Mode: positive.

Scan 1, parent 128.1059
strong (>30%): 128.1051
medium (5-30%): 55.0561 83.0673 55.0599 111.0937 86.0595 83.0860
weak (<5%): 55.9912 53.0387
Losses from the precursor: C3H6 to 86.0595. By mass alone: 86.0595 C4H8NO+, 83.0860 C6H11+, 53.0387 C4H5+. Elutes at 0.1 min.

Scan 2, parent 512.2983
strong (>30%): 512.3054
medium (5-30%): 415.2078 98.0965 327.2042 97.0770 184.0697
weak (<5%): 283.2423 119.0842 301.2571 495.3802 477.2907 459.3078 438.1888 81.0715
By mass alone: 98.0965 C6H12N+, 97.0770 C5H9N2+. Elutes at 0.5 min.

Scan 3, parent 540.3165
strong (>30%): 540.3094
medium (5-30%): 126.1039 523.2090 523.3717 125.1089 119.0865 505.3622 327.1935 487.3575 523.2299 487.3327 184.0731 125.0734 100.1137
By mass alone: 119.0865 C9H11+. Elutes at 0.6 min.

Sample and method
Organism or sample type: Homo sapiens
Study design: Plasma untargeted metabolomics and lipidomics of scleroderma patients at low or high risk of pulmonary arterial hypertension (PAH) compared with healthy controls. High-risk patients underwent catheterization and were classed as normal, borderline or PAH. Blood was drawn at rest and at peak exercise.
Run details: treatment: peak exercise; method: reversed-phase LC-MS, positive mode, QTOF; clinical group: scleroderma, high risk, borderline pulmonary pressures; material: plasma
Study: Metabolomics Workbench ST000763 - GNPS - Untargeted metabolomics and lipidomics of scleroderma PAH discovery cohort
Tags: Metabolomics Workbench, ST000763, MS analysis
